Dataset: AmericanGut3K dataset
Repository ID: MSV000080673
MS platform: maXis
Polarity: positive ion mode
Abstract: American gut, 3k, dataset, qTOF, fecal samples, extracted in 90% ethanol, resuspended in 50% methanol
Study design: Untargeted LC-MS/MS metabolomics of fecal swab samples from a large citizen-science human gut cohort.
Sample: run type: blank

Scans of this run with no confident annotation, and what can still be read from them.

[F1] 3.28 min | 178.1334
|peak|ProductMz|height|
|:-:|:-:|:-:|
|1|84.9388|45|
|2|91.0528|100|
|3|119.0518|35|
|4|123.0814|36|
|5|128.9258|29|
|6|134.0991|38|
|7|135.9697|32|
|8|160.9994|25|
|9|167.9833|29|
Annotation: Tentative composition C10H16N3+.

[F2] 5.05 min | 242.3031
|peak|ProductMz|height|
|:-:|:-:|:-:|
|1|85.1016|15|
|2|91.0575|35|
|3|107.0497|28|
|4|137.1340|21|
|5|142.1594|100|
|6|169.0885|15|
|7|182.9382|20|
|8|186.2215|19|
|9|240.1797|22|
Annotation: Unassigned.

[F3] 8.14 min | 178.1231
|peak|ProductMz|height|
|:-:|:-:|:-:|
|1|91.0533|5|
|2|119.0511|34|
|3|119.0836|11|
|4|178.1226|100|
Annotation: Tentative composition C11H16NO+. A better scan would help confirm this.

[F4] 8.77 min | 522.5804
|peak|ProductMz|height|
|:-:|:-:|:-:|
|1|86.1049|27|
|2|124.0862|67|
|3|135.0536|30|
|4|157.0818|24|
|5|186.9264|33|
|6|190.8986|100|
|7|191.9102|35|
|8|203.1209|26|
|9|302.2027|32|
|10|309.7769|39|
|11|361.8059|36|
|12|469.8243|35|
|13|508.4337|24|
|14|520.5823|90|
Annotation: By mass alone: 124.0862 C6H10N3+.

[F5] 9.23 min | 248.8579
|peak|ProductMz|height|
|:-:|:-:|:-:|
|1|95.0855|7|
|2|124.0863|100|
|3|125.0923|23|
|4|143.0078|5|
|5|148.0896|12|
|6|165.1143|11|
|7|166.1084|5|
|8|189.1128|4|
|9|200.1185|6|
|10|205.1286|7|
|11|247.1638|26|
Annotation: Not annotated.

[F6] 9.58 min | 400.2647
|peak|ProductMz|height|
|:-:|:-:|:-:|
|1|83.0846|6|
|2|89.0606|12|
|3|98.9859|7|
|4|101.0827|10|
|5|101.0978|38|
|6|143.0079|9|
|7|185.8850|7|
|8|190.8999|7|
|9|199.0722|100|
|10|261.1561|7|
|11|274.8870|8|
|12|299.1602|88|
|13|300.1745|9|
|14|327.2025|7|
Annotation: By mass alone: 89.0606 C4H9O2+, 83.0846 C6H11+.

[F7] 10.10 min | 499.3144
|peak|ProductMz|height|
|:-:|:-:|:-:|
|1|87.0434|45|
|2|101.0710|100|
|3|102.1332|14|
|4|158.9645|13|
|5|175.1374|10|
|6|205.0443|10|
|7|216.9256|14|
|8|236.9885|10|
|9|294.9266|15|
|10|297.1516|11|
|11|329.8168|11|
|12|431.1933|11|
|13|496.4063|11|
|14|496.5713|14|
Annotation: By mass alone: 101.0710 C4H9N2O+, 87.0434 C4H7O2+.
